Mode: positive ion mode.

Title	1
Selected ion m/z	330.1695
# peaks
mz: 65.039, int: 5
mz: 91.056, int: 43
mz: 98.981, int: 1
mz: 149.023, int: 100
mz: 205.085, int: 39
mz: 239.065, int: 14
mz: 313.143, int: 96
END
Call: Tentative composition C19H24NO4+. This ion alone may not settle the call. Estimated probability 0.77. RT = 65 s

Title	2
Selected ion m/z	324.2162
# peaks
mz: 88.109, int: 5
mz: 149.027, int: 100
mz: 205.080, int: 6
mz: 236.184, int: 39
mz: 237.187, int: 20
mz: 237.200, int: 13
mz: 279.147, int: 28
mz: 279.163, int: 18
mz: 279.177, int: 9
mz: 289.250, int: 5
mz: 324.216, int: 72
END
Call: Composition C18H30NO4+; not identified further. A better scan would help confirm this. RT = 68 s

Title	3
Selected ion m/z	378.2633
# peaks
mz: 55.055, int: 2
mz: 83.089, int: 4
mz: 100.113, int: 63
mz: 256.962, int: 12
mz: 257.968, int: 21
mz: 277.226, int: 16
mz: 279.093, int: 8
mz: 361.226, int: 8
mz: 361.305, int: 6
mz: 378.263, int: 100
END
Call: Tentative composition C22H36NO4+. A better scan would help confirm this. RT = 68 s

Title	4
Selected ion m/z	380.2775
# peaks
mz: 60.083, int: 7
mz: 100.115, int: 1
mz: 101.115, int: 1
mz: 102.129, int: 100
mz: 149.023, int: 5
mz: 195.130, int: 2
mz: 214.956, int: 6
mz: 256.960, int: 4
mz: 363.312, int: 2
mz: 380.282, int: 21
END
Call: Tentative composition C22H38NO4+. A better scan would help confirm this. Estimated probability 0.72. RT = 68 s.
Ranked candidates for C22H38NO4 [M]+: CCC(C)(C)C(O)(C(=O)OCC[N+](CC)(CC)CC)c1ccc(OC)cc1 (14%); not listed (86%)

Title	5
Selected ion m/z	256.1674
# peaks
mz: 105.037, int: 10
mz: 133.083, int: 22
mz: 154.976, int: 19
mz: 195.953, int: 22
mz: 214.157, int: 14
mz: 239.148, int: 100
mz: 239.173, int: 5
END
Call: Tentative composition C17H22NO+. A better scan would help confirm this. Some main peaks are unassigned, so the spectrum may be mixed. RT = 69 s

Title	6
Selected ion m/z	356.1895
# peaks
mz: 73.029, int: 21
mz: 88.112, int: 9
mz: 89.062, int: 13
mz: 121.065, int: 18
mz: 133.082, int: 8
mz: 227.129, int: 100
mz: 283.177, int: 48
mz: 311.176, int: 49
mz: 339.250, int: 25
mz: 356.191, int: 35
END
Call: Tentative composition C14H30NO9+. The call may need more than this one scan. RT = 70 s

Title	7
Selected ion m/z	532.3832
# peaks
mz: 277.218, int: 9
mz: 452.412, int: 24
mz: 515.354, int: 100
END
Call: Composition C28H54NO8+; not identified further. A better scan would help confirm this. RT = 73 s

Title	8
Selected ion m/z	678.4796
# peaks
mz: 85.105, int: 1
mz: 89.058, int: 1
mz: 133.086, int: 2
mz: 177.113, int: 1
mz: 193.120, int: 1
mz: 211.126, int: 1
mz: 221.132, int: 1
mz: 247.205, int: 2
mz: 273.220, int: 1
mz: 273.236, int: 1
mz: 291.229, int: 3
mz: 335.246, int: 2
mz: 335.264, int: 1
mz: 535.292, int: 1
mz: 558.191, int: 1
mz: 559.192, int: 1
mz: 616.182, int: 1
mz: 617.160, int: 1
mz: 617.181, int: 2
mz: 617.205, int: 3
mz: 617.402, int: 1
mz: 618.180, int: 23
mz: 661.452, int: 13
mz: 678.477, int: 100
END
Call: Assigned ions: 661.452 C35H65O11+, 247.205 C17H27O+. Tentative composition C35H68NO11+. RT = 73 s

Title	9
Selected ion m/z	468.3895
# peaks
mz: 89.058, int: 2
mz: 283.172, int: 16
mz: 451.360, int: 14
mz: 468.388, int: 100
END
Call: Tentative composition C24H54NO7+. A better scan would help confirm this. RT = 75 s

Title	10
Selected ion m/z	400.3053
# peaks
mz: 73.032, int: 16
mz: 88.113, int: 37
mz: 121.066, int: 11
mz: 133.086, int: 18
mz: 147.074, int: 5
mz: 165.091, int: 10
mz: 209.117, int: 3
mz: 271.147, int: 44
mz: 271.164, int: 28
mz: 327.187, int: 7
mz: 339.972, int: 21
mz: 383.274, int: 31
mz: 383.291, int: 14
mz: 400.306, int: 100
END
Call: Tentative composition C22H42NO5+. A better scan would help confirm this. RT = 78 s

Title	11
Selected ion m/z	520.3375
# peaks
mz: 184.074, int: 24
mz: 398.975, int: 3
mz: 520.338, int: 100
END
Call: Tentatively the lipid LPC 18:2 (C26H50NO7P, [M+H]+). A better scan would help confirm this. Estimated probability 0.53. RT = 79 s

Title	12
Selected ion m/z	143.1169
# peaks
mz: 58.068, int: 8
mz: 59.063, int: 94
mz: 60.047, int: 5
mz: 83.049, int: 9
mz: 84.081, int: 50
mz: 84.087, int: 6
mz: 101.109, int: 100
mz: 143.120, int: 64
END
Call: Tentative composition C7H15N2O+. The call may need more than this one scan. RT = 79 s

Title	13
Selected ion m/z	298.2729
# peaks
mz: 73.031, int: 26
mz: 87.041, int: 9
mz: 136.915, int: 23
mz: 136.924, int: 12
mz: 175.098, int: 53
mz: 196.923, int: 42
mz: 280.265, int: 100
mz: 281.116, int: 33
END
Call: Composition C18H36NO2+; not identified further. RT = 79 s

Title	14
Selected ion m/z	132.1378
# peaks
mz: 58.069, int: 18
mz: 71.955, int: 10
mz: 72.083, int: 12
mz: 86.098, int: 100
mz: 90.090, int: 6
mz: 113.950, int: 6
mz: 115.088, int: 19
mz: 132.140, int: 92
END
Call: Tentative composition C7H18NO+. The call may need more than this one scan. Some main peaks are unassigned, so the spectrum may be mixed. RT = 82 s

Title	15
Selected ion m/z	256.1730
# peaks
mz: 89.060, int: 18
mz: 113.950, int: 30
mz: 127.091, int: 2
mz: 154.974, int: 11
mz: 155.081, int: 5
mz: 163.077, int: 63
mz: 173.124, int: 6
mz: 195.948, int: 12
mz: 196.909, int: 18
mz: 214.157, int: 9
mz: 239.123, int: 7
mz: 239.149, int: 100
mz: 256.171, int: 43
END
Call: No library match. Formula: undetermined. Losses from the precursor: NH3 to 239.149. RT = 82 s

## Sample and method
Sample origin: Homo sapiens
Treatment: one hour after acute exercise
Material: subcutaneous adipose tissue
Method: QTOF positive mode
Title: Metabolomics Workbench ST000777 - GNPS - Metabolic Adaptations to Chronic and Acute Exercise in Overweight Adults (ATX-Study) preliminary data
